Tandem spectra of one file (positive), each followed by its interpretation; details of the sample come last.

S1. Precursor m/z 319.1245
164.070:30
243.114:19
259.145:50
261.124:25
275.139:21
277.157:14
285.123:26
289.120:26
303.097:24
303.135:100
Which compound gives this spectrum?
Tentative composition C14H20N2NaO5+. This scan alone may not settle the call. Much of the strong signal is not assigned to this ion. It comes off at 2.8 min.

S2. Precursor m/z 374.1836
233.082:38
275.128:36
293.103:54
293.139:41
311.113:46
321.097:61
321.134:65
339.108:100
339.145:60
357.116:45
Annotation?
Ion C17H28NO8+, likely [M+NH4]+ of C17H24O8; structure open. Estimated probability 0.95. It comes off at 3.1 min.
Annotated peaks: 275.128 C16H19O4+ loss of CH9NO4; 293.103 C15H17O6+ loss of C2H11NO2; 293.139 C16H21O5+ loss of CH7NO3; 311.113 C15H19O7+ loss of C2H9NO; 321.134 C17H21O6+ loss of 2 H2O + NH3; 339.145 C17H23O7+ loss of H2O + NH3

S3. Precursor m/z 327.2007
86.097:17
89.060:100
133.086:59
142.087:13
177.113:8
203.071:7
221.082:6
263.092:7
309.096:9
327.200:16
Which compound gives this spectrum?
Low-mass fragments fit 89.060 C4H9O2+, 86.097 C5H12N+. No confident formula. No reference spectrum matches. It comes off at 2.8 min.

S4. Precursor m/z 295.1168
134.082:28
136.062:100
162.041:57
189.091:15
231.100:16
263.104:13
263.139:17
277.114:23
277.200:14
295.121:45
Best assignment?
Composition C15H19O6+; not identified further. This scan alone may not settle the call. Much of the strong signal is not assigned to this ion. It comes off at 2.8 min.

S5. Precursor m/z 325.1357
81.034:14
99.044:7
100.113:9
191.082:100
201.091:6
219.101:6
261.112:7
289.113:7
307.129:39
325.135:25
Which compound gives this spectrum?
Likely calcium adduct ion: CaC10H27N3O4S+. Estimated probability 0.59. It comes off at 3.0 min.

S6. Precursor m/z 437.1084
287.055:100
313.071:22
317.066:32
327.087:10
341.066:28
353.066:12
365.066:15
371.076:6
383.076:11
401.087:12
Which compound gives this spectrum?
[M+H]+ of C20H20O11; a weak lead is Homomangiferin, COc1cc2oc3cc(O)c(O)cc3c(=O)c2c(O)c1C1OC(CO)C(O)C(O)C1O or something close to it. Class: Benzopyrans. Estimated probability 0.51. It comes off at 3.1 min.
Annotated peaks: 287.055 C15H11O6+ loss of C5H10O5; 313.071 C17H13O6+ loss of C3H8O5; 317.066 C16H13O7+ loss of C4H8O4; 327.087 C18H15O6+ loss of C2H6O5; 341.066 C18H13O7+ loss of C2H8O4; 353.066 C19H13O7+ loss of CH8O4; 365.066 C20H13O7+ loss of H8O4; 371.076 C19H15O8+ loss of CH6O3; 383.076 C20H15O8+ loss of 3 H2O; 401.087 C20H17O9+ loss of 2 H2O
Chance of each structure for C20H20O11 [M+H]+: Irisxanthone, COc1c(O)ccc2c(=O)c3c(O)c(C4OC(CO)C(O)C(O)C4O)c(O)cc3oc12 (20%); 7-O-Methylmangiferin, COc1cc2c(=O)c3c(O)c(C4OC(CO)C(O)C(O)C4O)c(O)cc3oc2cc1O (9%); Homomangiferin, COc1cc2oc3cc(O)c(O)cc3c(=O)c2c(O)c1C1OC(CO)C(O)C(O)C1O (4%); not listed (67%)

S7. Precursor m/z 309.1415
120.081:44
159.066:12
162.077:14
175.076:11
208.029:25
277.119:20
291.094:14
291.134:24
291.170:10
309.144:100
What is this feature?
Tentative composition C13H22N2NaO5+. This scan alone may not settle the call. Estimated probability 0.77. It comes off at 2.8 min.
Annotated peaks: 120.081 C8H10N+ loss of C5H12NNaO5; 159.066 C7H11O4+ loss of C6H11N2NaO; 162.077 C6H12NO4+ loss of C7H10NNaO; 175.076 C11H11O2+ loss of C2H11N2NaO3; 277.119 C12H18N2NaO4+ loss of CH4O; 291.134 C13H20N2NaO4+ loss of H2O; 309.144 precursor

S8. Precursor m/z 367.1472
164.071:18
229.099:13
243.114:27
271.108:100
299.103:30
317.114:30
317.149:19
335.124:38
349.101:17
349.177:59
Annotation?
Tentative composition C21H20FN2O3+. This scan alone may not settle the call. It comes off at 2.9 min.

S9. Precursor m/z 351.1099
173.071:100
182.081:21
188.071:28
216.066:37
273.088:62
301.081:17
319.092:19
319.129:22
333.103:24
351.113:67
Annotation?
Likely calcium adduct ion: CaC14H21N3O5+. Estimated probability 0.55. It comes off at 3.0 min.

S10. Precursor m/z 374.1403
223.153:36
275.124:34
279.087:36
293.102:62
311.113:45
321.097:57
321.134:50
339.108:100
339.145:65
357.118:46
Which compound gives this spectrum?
Likely calcium adduct ion: CaC16H29NO4Cl+. Estimated probability 0.71. It comes off at 3.1 min.

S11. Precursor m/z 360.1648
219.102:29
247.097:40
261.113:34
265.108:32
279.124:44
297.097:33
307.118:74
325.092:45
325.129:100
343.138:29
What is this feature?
Ion C16H26NO8+, likely [M+NH4]+ of C16H22O8; structure open. This scan alone may not settle the call. Estimated probability 0.81. It comes off at 3.1 min.
Annotated peaks: 219.102 C13H15O3+ loss of C3H11NO5; 247.097 C14H15O4+ loss of C2H11NO4; 261.113 C15H17O4+ loss of CH9NO4; 265.108 C14H17O5+ loss of C2H9NO3; 279.124 C15H19O5+ loss of CH7NO3; 297.097 C14H17O7+ loss of C2H9NO; 307.118 C16H19O6+ loss of 2 H2O + NH3; 325.129 C16H21O7+ loss of H2O + NH3; 343.138 C16H23O8+ loss of NH3

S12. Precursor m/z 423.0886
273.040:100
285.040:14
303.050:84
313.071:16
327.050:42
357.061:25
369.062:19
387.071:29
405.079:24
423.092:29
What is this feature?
Losses from the precursor: H2O to 405.079, 2 H2O to 387.071. Candidate ion formulas, none certain: C17H20NaO11+, score 0.54. If right, neutral C17H20O11, [M+Na]+. Under C17H20NaO11+: assigned ions: 405.079 C17H18NaO10+, 313.071 C15H14NaO6+, 285.040 C15H9O6+. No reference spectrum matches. It comes off at 3.1 min.

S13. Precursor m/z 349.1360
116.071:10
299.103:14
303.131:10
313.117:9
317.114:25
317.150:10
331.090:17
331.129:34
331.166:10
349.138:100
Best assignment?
Losses from the precursor: 2 H2O to 313.117, CH2O2 to 303.131. Low-mass fragments fit 116.071 C5H10NO2+. No confident formula. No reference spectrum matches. It comes off at 2.9 min.

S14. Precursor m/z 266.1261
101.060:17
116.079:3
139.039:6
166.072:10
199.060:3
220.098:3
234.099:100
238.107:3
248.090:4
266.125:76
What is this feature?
Ion C11H16N5O3+, likely [M+H]+ of C11H15N5O3; structure open. Estimated probability 0.90. It comes off at 2.9 min.
Annotated peaks: 101.060 C5H9O2+ loss of C6H7N5O; 139.039 C7H7O3+ loss of C4H9N5; 166.072 C6H8N5O+ loss of C5H8O2; 234.099 C10H12N5O2+ loss of CH4O; 266.125 precursor

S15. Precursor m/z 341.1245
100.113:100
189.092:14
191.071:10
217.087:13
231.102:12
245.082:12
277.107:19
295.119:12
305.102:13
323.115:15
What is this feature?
Likely calcium adduct ion: CaC13H26O6Na+. Estimated probability 0.56. It comes off at 3.0 min.

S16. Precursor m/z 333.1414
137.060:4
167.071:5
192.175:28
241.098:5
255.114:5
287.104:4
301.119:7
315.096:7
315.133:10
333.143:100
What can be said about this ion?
Tentative composition C15H22N2NaO5+. Another ion of the same compound would help confirm this. Estimated probability 0.82. It comes off at 2.9 min.
Annotated peaks: 137.060 C8H9O2+ loss of C7H13N2NaO3; 167.071 C9H11O3+ loss of C6H11N2NaO2; 192.175 C13H22N+ loss of C2NNaO5; 241.098 C14H13N2O2+ loss of CH9NaO3; 255.114 C15H15N2O2+ loss of H7NaO3; 301.119 C14H18N2NaO4+ loss of CH4O; 315.133 C15H20N2NaO4+ loss of H2O; 333.143 precursor

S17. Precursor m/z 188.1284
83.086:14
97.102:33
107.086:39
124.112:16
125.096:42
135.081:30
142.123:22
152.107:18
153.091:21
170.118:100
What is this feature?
Tentatively 9-amino-9-oxononanoic acid, NC(=O)CCCCCCCC(=O)O (C9H17NO3, [M+H]+). Class: Fatty Acyls. Estimated probability 0.53. It comes off at 3.2 min.
Annotated peaks: 83.086 C6H11+ loss of C3H7NO3; 97.102 C7H13+ loss of C2H5NO3; 107.086 C8H11+ loss of CH7NO3; 124.112 C8H14N+ loss of CH2O2 + H2O; 125.096 C8H13O+ loss of CH5NO2; 135.081 C9H11O+ loss of 2 H2O + NH3; 142.123 C8H16NO+ loss of CH2O2; 152.107 C9H14NO+ loss of 2 H2O; 153.091 C9H13O2+ loss of H2O + NH3; 170.118 C9H16NO2+ loss of H2O
Chance of each structure for C9H17NO3 [M+H]+: 9-amino-9-oxononanoic acid, NC(=O)CCCCCCCC(=O)O (53%); 8-amino-7-oxononanoic acid, CC(N)C(=O)CCCCCC(=O)O (7%); 8-amino-2-methyl-8-oxooctanoic acid, CC(CCCCCC(N)=O)C(=O)O (5%); not listed (35%)

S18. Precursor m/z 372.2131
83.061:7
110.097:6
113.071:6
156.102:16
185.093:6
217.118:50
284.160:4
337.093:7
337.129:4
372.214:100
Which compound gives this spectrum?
Low-mass fragments fit 113.071 C5H9N2O+, 110.097 C7H12N+, 83.061 C4H7N2+. Candidate ion formulas, none certain: C17H30N3O6+, score 0.21. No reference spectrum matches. It comes off at 2.7 min.

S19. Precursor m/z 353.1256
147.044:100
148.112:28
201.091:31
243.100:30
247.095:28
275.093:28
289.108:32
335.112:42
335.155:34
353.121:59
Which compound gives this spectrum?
Low-mass fragments fit 148.112 C10H14N+. No confident formula. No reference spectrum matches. It comes off at 3.2 min.

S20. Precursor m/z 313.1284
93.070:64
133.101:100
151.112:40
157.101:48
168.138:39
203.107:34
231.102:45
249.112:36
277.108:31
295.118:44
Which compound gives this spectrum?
Losses from the precursor: H2O to 295.118, 2 H2O to 277.108. Candidate ion formulas, none certain: C15H21O7+, score 0.87; C16H17N4O3+, score 0.11. If right, neutral C15H20O7, [M+H]+. Under C15H21O7+: fragments: 295.118 C15H19O6+, 277.108 C15H17O5+, 249.112 C14H17O4+, 231.102 C14H15O3+, 203.107 C13H15O2+, 157.101 C12H13+, 151.112 C10H15O+, 133.101 C10H13+, 93.070 C7H9+. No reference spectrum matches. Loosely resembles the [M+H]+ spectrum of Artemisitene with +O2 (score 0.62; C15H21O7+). It comes off at 3.0 min.

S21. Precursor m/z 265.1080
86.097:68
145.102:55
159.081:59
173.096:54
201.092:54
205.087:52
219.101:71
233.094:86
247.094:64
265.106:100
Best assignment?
Losses from the precursor: C2H4O2 to 205.087, CH2O2 + H2O to 201.092. Low-mass fragments fit 145.102 C11H13+, 86.097 C5H12N+. No confident formula. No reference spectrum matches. It comes off at 3.2 min.

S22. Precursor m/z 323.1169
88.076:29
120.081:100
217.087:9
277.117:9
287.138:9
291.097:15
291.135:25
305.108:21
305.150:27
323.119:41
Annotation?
Losses from the precursor: H2O to 305.108. Low-mass fragments fit 120.081 C8H10N+, 88.076 C4H10NO+. Candidate ion formulas, none certain: C14H19N4O3S+, score 0.09. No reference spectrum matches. It comes off at 2.8 min.

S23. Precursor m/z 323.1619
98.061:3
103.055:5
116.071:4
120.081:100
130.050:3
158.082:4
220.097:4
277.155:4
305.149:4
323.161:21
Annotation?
Tentative composition C16H23N2O5+. This scan alone may not settle the call. Estimated probability 0.69. It comes off at 2.7 min.
Annotated peaks: 103.055 C8H7+; 120.081 C8H10N+; 158.082 C7H12NO3+ loss of C9H11NO2; 305.149 C16H21N2O4+ loss of H2O; 323.161 precursor

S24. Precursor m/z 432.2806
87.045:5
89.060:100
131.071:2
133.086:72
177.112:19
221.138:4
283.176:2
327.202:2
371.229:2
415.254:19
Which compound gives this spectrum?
[M+NH4]+ of C18H38O10, probably Nonaethylene glycol, OCCOCCOCCOCCOCCOCCOCCOCCOCCO. Class: Organooxygen compounds. Estimated probability 0.88. It comes off at 3.0 min.
Annotated peaks: 87.045 C4H7O2+; 89.060 C4H9O2+ (piece *CCOCCO); 133.086 C6H13O3+ (piece *CCOCCOCCO); 177.112 C8H17O4+ (piece *CCOCCOCCOCCO); 415.254 C18H39O10+ loss of NH3
Chance of each structure for C18H38O10 [M+NH4]+: Nonaethylene glycol, OCCOCCOCCOCCOCCOCCOCCOCCOCCO (88%); not listed (12%)

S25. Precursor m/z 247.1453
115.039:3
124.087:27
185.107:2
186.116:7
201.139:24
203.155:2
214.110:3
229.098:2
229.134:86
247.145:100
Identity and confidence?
Tentative composition C14H19N2O2+. This scan alone may not settle the call. Estimated probability 0.89. It comes off at 2.8 min.
Annotated peaks: 201.139 C13H17N2+ loss of CH2O2; 229.134 C14H17N2O+ loss of H2O; 247.145 precursor

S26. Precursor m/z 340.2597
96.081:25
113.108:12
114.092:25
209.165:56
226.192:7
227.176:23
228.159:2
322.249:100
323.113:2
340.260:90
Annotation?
[M+H]+ of C18H33N3O3, probably O=C1CCCCCNC(=O)CCCCCNC(=O)CCCCCN1. Class: Lactams. Estimated probability 0.75. It comes off at 3.1 min.
Annotated peaks: 96.081 C6H10N+; 113.108 C6H13N2+; 114.092 C6H12NO+; 209.165 C12H21N2O+ loss of C6H13NO2; 226.192 C12H24N3O+ loss of C6H10O2; 227.176 C12H23N2O2+ loss of C6H11NO; 322.249 C18H32N3O2+ loss of H2O; 340.260 precursor
Chance of each structure for C18H33N3O3 [M+H]+: O=C1CCCCCNC(=O)CCCCCNC(=O)CCCCCN1 (75%); not listed (25%)

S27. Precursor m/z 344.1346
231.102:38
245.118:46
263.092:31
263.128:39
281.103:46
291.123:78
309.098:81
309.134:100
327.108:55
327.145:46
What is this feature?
Reads as metal adduct ion. Estimated probability 0.56. It comes off at 3.2 min.

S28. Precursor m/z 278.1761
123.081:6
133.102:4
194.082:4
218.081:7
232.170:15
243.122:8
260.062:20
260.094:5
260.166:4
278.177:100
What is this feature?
Ion C16H24NO3+, likely [M+H]+ of C16H23NO3; structure open. This scan alone may not settle the call. Estimated probability 0.75. It comes off at 3.1 min.
Annotated peaks: 123.081 C8H11O+ loss of C8H13NO2; 133.102 C10H13+ loss of C6H11NO3; 194.082 C10H12NO3+ loss of C6H12; 232.170 C15H22NO+ loss of CH2O2; 260.166 C16H22NO2+ loss of H2O; 278.177 precursor

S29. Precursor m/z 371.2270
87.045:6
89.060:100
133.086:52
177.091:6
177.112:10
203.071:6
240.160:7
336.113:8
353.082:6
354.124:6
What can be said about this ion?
Tentative composition C16H35O9+. Estimated probability 0.70. It comes off at 2.9 min.
Annotated peaks: 87.045 C4H7O2+; 89.060 C4H9O2+; 133.086 C6H13O3+; 177.091 C11H13O2+ loss of C5H22O7; 177.112 C8H17O4+ loss of C8H18O5

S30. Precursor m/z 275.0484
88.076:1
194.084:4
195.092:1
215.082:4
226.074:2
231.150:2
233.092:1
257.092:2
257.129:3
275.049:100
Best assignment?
Ensulizole, O=S(=O)(O)c1ccc2nc(-c3ccccc3)[nH]c2c1 or a close isomer (C13H10N2O3S, [M+H]+). It comes off at 2.8 min.

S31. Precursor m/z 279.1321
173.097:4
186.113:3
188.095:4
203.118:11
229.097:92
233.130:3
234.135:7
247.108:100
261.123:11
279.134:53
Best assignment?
Losses from the precursor: H2O to 261.123, CH4O to 247.108. Candidate ion formulas, none certain: C14H19N2O4+, score 0.76. If right, neutral C14H18N2O4, [M+H]+. Under C14H19N2O4+: assigned ions: 261.123 C14H17N2O3+, 247.108 C13H15N2O3+, 229.097 C13H13N2O2+, 203.118 C12H15N2O+, 173.097 C12H13O+. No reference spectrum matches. It comes off at 2.8 min.

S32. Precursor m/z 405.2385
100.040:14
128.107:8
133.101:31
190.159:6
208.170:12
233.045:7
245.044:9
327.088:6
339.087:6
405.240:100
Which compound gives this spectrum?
Tentative composition C22H33N2O5+. Estimated probability 0.58. It comes off at 3.0 min.
Annotated peaks: 100.040 C4H6NO2+; 128.107 C7H14NO+; 133.101 C10H13+; 190.159 C13H20N+; 208.170 C13H22NO+ loss of C9H11NO4; 233.045 C12H9O5+ loss of C10H24N2; 405.240 precursor

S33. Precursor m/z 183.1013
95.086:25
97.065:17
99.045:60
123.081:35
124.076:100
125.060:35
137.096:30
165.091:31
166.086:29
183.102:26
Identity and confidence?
Composition C10H15O3+; not identified further. Estimated probability 1.00. It comes off at 2.7 min.
Annotated peaks: 95.086 C7H11+ loss of C3H4O3; 97.065 C6H9O+ loss of C4H6O2; 99.045 C5H7O2+ loss of C5H8O; 123.081 C8H11O+ loss of C2H4O2; 125.060 C7H9O2+ loss of C3H6O; 137.096 C9H13O+ loss of CH2O2; 165.091 C10H13O2+ loss of H2O; 183.102 precursor

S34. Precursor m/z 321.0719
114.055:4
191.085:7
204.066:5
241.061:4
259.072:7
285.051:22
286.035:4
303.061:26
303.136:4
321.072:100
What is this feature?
Losses from the precursor: H2O to 303.061, H2O + NH3 to 286.035, 2 H2O to 285.051. Candidate ion formulas, none certain: C14H13N2O7+, score 0.89; C15H17N2O2S2+, score 0.09. If right, neutral C14H12N2O7, [M+H]+. Under C14H13N2O7+: main product ions: 303.061 C14H11N2O6+, 286.035 C14H8NO6+, 285.051 C14H9N2O5+, 259.072 C13H11N2O4+, 241.061 C13H9N2O3+, 204.066 C11H10NO3+, 114.055 C5H8NO2+. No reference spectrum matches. It comes off at 3.0 min.

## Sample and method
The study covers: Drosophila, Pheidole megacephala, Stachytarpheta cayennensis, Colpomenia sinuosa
Acquired on: Q Exactive
Material: seawater dissolved organic matter
Latitude and longitude as deposited: 21.63 N, 158.05 W
Method: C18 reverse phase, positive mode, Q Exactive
Extract: methanol (100%)
Title: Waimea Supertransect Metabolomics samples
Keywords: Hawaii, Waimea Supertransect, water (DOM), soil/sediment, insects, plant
